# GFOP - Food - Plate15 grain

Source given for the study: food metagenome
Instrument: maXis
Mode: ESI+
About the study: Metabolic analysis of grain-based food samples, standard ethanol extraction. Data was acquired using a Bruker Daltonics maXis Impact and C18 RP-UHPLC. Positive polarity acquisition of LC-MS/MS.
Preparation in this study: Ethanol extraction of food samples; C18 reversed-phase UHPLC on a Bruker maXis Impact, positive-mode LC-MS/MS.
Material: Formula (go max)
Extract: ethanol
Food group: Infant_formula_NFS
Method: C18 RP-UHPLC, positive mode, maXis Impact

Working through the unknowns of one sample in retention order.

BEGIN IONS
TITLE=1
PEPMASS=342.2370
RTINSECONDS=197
70.0655 9 C4H8N+
86.0962 84 C5H12N+
87.0999 5
116.0699 100 C5H10NO2+
117.0718 6
129.1014 9 C6H13N2O+
199.1794 50 C11H23N2O+
200.1819 7
208.1075 6
227.1744 7 C12H23N2O2+
229.1545 20 C11H21N2O3+
END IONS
[M+H]+ of C17H31N3O4; a weak lead is Ile-Ile-Pro, CCC(C)C(N)C(=O)NC(C(=O)N1CCCC1C(=O)O)C(C)CC or something close to it. Class: Carboxylic acids and derivatives. Confidence 0.52.
Possible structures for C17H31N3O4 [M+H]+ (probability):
Ile-Ile-Pro, CCC(C)C(N)C(=O)NC(C(=O)N1CCCC1C(=O)O)C(C)CC, p=0.25
Ile-Leu-Pro, CCC(C)C(N)C(=O)NC(CC(C)C)C(=O)N1CCCC1C(=O)O, p=0.08
Leu-Ile-Pro, CCC(C)C(NC(=O)C(N)CC(C)C)C(=O)N1CCCC1C(=O)O, p=0.05
Leu-Leu-Pro, CC(C)CC(N)C(=O)NC(CC(C)C)C(=O)N1CCCC1C(=O)O, p=0.05
not listed, p=0.57

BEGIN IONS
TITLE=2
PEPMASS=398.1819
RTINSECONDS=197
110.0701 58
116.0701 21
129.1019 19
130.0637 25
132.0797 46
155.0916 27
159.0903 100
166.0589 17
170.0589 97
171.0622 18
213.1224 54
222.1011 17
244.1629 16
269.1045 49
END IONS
Small ions: 116.0701 C5H10NO2+.

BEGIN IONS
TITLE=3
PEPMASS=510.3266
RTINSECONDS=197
116.0700 8 C5H10NO2+
171.1482 21 C9H19N2O+
197.1265 4
199.1429 27
213.1223 100
214.1248 14
END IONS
[M+H]+ of C25H43N5O6; probably CC(C)C(N)C(=O)NC(C(=O)NC(C(=O)N1CCCC1C(=O)N1CCCC1C(=O)O)C(C)C)C(C)C or a near isomer. Class: Polypeptides. Confidence 0.78.
Possible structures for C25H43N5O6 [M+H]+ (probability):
CC(C)C(N)C(=O)NC(C(=O)NC(C(=O)N1CCCC1C(=O)N1CCCC1C(=O)O)C(C)C)C(C)C, p=0.78
not listed, p=0.22

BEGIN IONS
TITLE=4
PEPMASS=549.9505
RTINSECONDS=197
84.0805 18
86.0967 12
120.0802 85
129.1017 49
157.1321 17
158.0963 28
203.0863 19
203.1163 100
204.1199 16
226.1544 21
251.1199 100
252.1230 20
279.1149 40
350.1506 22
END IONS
Small ions: 158.0963 C11H12N+, 86.0967 C5H12N+, 84.0805 C5H10N+. Often a marker: 84.0805 (lysine or pipecolate immonium); isomers are possible.

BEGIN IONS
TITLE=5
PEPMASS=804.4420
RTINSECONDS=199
228.1325 100
229.1348 10
327.2008 43 C14H31O8+
428.2485 32
442.2271 11
460.2380 12
478.2482 16
497.2694 16
577.3149 12
598.3158 18
616.3261 12 C21H46N9O12+
669.3516 16 C26H51N7O13+•
687.3639 23 C29H51N8O11+
804.4409 51 precursor
END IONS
Ion C34H62N9O13+, likely [M+H]+ of C34H61N9O13; structure open. Confidence 0.82.
Possible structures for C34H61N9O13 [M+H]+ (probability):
CC(NC(=O)C(NC(=O)C(CO)NC(=O)C(NC(=O)C(NC(=O)C(CCC(N)=O)NC(=O)C(N)C(C)C)C(C)C)C(C)O)C(C)O)C(=O)NC(C(=O)O)C(C)C (in silico), p=0.13
not listed, p=0.87

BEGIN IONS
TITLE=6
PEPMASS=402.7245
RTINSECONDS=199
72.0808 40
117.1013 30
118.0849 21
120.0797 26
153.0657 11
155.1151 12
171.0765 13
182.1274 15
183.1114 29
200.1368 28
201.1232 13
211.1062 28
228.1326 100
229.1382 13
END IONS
Small ions: 171.0765 C7H11N2O3+, 72.0808 C4H10N+.

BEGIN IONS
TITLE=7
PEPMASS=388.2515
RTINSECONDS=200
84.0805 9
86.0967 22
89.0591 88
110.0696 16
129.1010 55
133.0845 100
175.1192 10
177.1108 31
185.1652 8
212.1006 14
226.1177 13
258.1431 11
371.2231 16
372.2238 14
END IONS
Small ions: 89.0591 C4H9O2+, 86.0967 C5H12N+, 84.0805 C5H10N+. Often a marker: 89.0591 (polyethylene glycol unit), 86.0967 (leucine or isoleucine immonium); isomers are possible.

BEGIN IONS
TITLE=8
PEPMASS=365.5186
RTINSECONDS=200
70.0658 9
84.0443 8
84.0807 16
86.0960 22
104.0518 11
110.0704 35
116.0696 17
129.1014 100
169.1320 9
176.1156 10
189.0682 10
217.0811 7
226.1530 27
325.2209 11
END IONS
Small ions: 110.0704 C5H8N3+, 86.0960 C5H12N+, 84.0807 C5H10N+, 84.0443 C4H6NO+, 70.0658 C4H8N+. Often a marker: 110.0704 (histidine immonium), 86.0960 (leucine or isoleucine immonium), 84.0807 (lysine or pipecolate immonium); isomers are possible.

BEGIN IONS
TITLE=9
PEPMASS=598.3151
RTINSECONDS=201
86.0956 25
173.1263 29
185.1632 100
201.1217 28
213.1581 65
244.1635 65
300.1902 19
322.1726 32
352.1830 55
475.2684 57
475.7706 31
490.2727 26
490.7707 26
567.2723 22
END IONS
Losses from the precursor: CH5N to 567.2723. Small ions: 86.0956 C5H12N+. Often a marker: 86.0956 (leucine or isoleucine immonium); isomers are possible.

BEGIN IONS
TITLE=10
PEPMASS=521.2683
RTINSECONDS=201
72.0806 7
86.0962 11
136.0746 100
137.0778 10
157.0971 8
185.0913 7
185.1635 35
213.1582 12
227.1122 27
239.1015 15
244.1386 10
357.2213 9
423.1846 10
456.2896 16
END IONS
Small ions: 86.0962 C5H12N+, 72.0806 C4H10N+.

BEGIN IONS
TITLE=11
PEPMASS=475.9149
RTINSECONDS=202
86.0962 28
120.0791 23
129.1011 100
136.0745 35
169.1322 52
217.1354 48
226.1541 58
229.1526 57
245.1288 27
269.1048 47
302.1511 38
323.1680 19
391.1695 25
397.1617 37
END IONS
Small ions: 86.0962 C5H12N+. Often a marker: 86.0962 (leucine or isoleucine immonium); isomers are possible.

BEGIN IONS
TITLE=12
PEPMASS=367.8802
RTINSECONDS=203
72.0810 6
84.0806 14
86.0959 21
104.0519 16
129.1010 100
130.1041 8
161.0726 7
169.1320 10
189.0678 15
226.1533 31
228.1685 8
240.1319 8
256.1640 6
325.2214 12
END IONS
Small ions: 86.0959 C5H12N+, 84.0806 C5H10N+, 72.0810 C4H10N+. Often a marker: 86.0959 (leucine or isoleucine immonium); isomers are possible.

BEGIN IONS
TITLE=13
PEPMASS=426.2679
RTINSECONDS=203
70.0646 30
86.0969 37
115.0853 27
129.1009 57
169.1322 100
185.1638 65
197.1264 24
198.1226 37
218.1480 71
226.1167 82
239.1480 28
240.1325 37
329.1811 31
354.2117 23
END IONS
Small ions: 86.0969 C5H12N+, 70.0646 C4H8N+. Often a marker: 86.0969 (leucine or isoleucine immonium), 70.0646 (proline immonium); isomers are possible.

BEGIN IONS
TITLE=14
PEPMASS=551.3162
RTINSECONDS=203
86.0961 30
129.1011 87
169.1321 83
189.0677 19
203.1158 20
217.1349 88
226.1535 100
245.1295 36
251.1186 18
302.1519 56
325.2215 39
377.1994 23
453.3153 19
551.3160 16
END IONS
Small ions: 86.0961 C5H12N+. Often a marker: 86.0961 (leucine or isoleucine immonium); isomers are possible.

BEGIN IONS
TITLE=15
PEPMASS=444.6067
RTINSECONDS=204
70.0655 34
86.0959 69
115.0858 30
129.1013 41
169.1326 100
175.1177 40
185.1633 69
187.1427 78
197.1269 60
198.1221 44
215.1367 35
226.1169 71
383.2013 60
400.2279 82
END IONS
Small ions: 115.0858 C5H11N2O+, 86.0959 C5H12N+, 70.0655 C4H8N+. Often a marker: 86.0959 (leucine or isoleucine immonium), 70.0655 (proline immonium); isomers are possible.
